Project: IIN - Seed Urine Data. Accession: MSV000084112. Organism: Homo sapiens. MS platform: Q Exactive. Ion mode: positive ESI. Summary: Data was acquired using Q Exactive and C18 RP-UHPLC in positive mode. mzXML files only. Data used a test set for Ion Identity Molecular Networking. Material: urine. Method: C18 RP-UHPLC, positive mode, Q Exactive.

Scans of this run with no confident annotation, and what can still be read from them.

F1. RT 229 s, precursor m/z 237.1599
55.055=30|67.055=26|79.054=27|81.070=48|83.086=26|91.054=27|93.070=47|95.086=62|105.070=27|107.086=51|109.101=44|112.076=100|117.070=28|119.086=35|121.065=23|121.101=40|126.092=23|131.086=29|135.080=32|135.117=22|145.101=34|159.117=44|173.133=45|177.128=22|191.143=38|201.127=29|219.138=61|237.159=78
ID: Low-mass fragments fit 173.133 C13H17+, 159.117 C12H15+, 145.101 C11H13+, 135.117 C10H15+, 135.080 C9H11O+, 131.086 C10H11+, 126.092 C7H12NO+, 121.101 C9H13+, 121.065 C8H9O+, 119.086 C9H11+, 117.070 C9H9+, 112.076 C6H10NO+, 109.101 C8H13+, 107.086 C8H11+, 105.070 C8H9+, 95.086 C7H11+, 93.070 C7H9+, 91.054 C7H7+, 83.086 C6H11+, 81.070 C6H9+, 79.054 C6H7+, 67.055 C5H7+, 55.055 C4H7+. Commonly read as 91.054 (benzyl or tropylium), though other structures fit. No formula scored well. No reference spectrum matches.

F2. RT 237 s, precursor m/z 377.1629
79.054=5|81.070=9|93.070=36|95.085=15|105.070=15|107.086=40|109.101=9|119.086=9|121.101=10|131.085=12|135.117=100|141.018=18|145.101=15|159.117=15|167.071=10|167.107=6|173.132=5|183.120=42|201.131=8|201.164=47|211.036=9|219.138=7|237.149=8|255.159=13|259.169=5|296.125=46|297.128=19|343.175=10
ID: Losses from the precursor: H2S to 343.175. Candidate ion formulas, none certain: C17H29O7S+ 0.80. If C17H29O7S+: assigned ions: 343.175 C17H27O7+, 255.159 C14H23O4+, 237.149 C14H21O3+, 219.138 C14H19O2+, 201.164 C15H21+, 201.131 C11H21OS+, 183.120 C11H19S+, 173.132 C13H17+, 167.107 C10H15O2+, 167.071 C9H11O3+, 159.117 C12H15+, 145.101 C11H13+, 141.018 C6H5O4+, 135.117 C10H15+, 131.085 C10H11+, 121.101 C9H13+, 119.086 C9H11+, 109.101 C8H13+, 107.086 C8H11+, 105.070 C8H9+, 95.085 C7H11+, 93.070 C7H9+, 81.070 C6H9+, 79.054 C6H7+. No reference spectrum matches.

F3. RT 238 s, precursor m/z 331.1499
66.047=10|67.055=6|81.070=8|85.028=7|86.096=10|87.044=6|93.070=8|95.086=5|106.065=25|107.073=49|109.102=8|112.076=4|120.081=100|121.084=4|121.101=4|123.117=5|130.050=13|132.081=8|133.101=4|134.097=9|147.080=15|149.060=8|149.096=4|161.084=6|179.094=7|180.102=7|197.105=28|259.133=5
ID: Candidate ion formulas, none certain: C14H23N2O7+ 0.65. Top candidate: [M+H]+ of C14H22N2O7. If C14H23N2O7+: fragments: 180.102 C10H14NO2+, 149.096 C10H13O+, 149.060 C9H9O2+, 147.080 C10H11O+, 134.097 C9H12N+, 133.101 C10H13+, 132.081 C9H10N+, 130.050 C5H8NO3+, 123.117 C9H15+, 120.081 C8H10N+, 109.102 C8H13+, 106.065 C7H8N+, 95.086 C7H11+, 93.070 C7H9+, 87.044 C4H7O2+, 86.096 C5H12N+, 85.028 C4H5O2+, 81.070 C6H9+, 67.055 C5H7+. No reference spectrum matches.

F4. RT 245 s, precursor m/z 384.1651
60.081=15|67.055=12 C5H7+|79.054=6 C6H7+|81.070=15 C6H9+|85.028=100 C4H5O2+|91.054=12 C7H7+|93.070=18 C7H9+|95.086=18 C7H11+|105.070=6 C8H9+|107.086=11 C8H11+|109.101=18 C8H13+|119.085=7 C9H11+|121.101=11 C9H13+|123.117=5 C9H15+|131.086=8 C10H11+|133.101=18 C10H13+|135.116=7 C10H15+|137.060=36 C8H9O2+|144.102=6|145.101=11 C11H13+|147.116=6 C11H15+|163.148=10 C12H19+|173.132=11 C13H17+|187.148=7 C14H19+ (C4H7NO8 lost)|191.107=13 C12H15O2+ (C6H11NO6 lost)|191.143=8 C13H19O+ (C5H7NO7 lost)|202.108=6 C9H16NO4+ (C9H10O4 lost)|205.159=6 C14H21O+ (C4H5NO7 lost)
ID: Likely formula C18H22O8 ([M+NH4]+, ion C18H26NO8+).

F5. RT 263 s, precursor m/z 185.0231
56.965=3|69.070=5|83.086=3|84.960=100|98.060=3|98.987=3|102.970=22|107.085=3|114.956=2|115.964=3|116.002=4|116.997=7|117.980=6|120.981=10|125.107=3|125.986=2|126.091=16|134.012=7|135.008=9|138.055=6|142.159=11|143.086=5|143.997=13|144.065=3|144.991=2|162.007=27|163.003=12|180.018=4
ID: Probably not a sample metabolite as such: calcium adduct ion, CaC5H9N2O3+.

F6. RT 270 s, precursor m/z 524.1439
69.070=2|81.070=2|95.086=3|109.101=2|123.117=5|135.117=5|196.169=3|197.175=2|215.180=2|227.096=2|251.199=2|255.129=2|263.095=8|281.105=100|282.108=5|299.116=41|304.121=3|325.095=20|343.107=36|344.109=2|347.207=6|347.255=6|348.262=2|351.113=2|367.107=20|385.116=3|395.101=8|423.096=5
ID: Candidate ion formulas, none certain: C20H32NO11P2+ 0.89. If C20H32NO11P2+: fragment formulas: 423.096 C16H25O9P2+, 395.101 C15H25O8P2+, 367.107 C14H25O7P2+, 347.207 C17H31O7+, 343.107 C12H25O7P2+, 299.116 C11H25O5P2+, 281.105 C11H23O4P2+, 263.095 C11H21O3P2+, 135.117 C10H15+, 123.117 C9H15+. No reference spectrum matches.

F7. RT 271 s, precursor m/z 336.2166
60.081=5 C3H10N+|71.086=3|81.070=10 C6H9+|85.028=100 C4H5O2+|86.032=3|91.054=4|93.070=4 C7H9+|95.086=6 C7H11+|105.070=5 C8H9+|114.066=6|121.101=7 C9H13+|123.117=6 C9H15+|130.050=3|133.101=5 C10H13+|135.080=3|143.094=4|151.048=6|152.032=5|159.117=3|175.112=25 C12H15O+ (C7H15NO3 lost)|193.122=18 C12H17O2+ (C7H13NO2 lost)|193.138=3|202.107=4 C9H16NO4+ (C10H14 lost)|277.143=17 C16H21O4+ (C3H9N lost)|291.043=3|317.173=6|318.173=4|336.215=28 C19H30NO4+ precursor
ID: Ion formula probably C19H30NO4+.

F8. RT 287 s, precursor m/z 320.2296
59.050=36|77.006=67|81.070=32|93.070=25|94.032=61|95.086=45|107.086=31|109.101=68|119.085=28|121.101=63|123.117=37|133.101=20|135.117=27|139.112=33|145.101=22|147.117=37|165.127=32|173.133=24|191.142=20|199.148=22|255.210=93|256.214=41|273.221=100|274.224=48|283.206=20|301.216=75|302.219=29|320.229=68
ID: Low-mass fragments fit 165.127 C11H17O+, 139.112 C9H15O+, 135.117 C10H15+, 123.117 C9H15+, 121.101 C9H13+, 119.085 C9H11+, 109.101 C8H13+, 107.086 C8H11+, 95.086 C7H11+, 93.070 C7H9+, 81.070 C6H9+, 59.050 C3H7O+. No formula scored well. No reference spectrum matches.

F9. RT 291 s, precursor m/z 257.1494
55.055=14 C4H7+|57.070=8 C4H9+|67.055=8 C5H7+ (C7H14N2O4 lost)|81.070=16 C6H9+ (C6H12N2O4 lost)|85.028=12 C4H5O2+ (C8H16N2O2 lost)|86.096=66 C5H12N+ (C7H9NO4 lost)|91.054=13 C7H7+ (C5H14N2O4 lost)|92.047=7|93.070=41 C7H9+ (C5H12N2O4 lost)|95.086=66 C7H11+ (C5H10N2O4 lost)|97.102=11 C7H13+ (C5H8N2O4 lost)|105.070=36 C8H9+ (C4H12N2O4 lost)|109.101=9 C8H13+ (C4H8N2O4 lost)|119.085=44 C9H11+ (C3H10N2O4 lost)|124.901=8|131.085=11 C10H11+ (C2H10N2O4 lost)|132.102=46 C6H14NO2+ (C6H7NO2 lost)|133.101=100 C10H13+ (C2H8N2O4 lost)|147.081=8 C10H11O+ (C2H10N2O3 lost)|147.117=33 C11H15+ (CH6N2O4 lost)|157.101=10|167.086=31|175.112=89|175.148=14|177.031=7|193.122=70|193.159=15|221.154=29
ID: Ion formula probably C12H21N2O4+.

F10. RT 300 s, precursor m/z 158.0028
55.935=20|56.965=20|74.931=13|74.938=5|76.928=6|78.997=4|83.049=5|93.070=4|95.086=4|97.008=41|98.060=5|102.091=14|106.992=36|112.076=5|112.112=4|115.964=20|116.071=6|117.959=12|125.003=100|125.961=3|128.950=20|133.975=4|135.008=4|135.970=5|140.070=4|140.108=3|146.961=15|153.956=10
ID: No formula scored well. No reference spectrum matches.

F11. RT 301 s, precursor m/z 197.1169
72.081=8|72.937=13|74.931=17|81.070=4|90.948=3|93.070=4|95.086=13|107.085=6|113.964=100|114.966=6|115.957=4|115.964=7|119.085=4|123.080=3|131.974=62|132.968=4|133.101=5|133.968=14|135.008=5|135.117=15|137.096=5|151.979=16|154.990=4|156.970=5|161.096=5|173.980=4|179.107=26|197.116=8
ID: Composition C11H17O3+; not identified further. Much of the strong signal is not assigned to this ion.

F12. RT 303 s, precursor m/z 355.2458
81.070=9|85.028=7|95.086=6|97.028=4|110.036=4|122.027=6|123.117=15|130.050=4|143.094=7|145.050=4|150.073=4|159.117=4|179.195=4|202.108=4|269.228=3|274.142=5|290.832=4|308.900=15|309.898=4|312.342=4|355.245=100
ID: Low-mass fragments fit 159.117 C12H15+, 145.050 C6H9O4+, 130.050 C5H8NO3+, 123.117 C9H15+, 95.086 C7H11+, 85.028 C4H5O2+, 81.070 C6H9+. No formula scored well. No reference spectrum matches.

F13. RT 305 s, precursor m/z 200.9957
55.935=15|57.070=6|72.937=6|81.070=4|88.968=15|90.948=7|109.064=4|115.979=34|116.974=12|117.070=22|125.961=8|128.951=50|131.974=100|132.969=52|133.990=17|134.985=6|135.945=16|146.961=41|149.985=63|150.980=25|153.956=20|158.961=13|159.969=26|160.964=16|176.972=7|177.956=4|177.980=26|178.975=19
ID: Reads as inorganic or metal-containing ion.

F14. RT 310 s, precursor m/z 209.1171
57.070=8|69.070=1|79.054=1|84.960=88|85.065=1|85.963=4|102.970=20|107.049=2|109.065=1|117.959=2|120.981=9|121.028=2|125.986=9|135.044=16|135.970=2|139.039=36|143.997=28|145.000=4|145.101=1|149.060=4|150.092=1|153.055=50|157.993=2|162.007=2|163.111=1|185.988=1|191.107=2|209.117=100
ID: Composition C12H17O3+; not identified further. This scan alone may not settle the call.

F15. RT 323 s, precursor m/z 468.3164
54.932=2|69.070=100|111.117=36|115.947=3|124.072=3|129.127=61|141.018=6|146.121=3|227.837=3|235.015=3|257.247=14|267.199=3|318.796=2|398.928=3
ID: Candidate ion formulas, none certain: C22H46NO9+ 0.77. Top candidate: [M+NH4]+ of C22H42O9. If C22H46NO9+: assigned ions: 257.247 C16H33O2+, 141.018 C6H5O4+, 129.127 C8H17O+, 111.117 C8H15+, 69.070 C5H9+. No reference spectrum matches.
